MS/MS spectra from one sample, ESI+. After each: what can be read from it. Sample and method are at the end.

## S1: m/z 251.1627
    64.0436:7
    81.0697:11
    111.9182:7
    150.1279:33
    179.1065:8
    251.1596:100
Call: Low-mass fragments fit 81.0697 C6H9+. No formula scored well. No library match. Elutes at 175 s.

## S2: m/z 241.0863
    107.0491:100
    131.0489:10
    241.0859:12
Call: C15H13O3+; most likely C15H12O3 as [M+H]+. No structure assigned. Elutes at 176 s.
Ranked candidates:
Phenoxodiol, Oc1ccc(C2=Cc3ccc(O)cc3OC2)cc1 as [M+H]+, p=26%
6a,11a-dihydro-6H-[1]benzofuro[3,2-c]chromen-3-ol, Oc1ccc2c(c1)OCC1c3ccccc3OC21 as [M+H]+, p=6%
tetrahydrodaidzein, Oc1ccc(C2COc3cc(O)ccc3C2O)cc1 as [M+H-H2O]+, p=4%
4-(2H-chromen-3-yl)benzene-1,3-diol, Oc1ccc(C2=Cc3ccccc3OC2)c(O)c1 as [M+H]+, p=4%
not listed, p=60%
Peak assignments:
241.0859 precursor
131.0489 C9H7O+
107.0491 C7H7O+

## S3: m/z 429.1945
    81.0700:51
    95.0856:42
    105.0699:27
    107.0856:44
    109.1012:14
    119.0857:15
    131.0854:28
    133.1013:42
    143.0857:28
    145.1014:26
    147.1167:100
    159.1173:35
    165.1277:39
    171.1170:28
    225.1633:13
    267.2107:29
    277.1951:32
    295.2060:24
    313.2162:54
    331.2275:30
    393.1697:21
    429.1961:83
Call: Low-mass fragments fit 171.1170 C13H15+, 165.1277 C11H17O+, 159.1173 C12H15+, 147.1167 C11H15+, 145.1014 C11H13+, 143.0857 C11H11+, 133.1013 C10H13+, 131.0854 C10H11+, 119.0857 C9H11+, 109.1012 C8H13+, 107.0856 C8H11+, 105.0699 C8H9+, 95.0856 C7H11+, 81.0700 C6H9+. No formula scored well. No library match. Elutes at 183 s.

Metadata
Species: Rattus
Instrument: Q Exactive
Preparation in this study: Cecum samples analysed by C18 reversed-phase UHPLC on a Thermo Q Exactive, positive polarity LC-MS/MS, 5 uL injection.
Material: cecum
Method: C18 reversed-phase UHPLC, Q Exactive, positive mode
Title: SEED - Rat Cecum
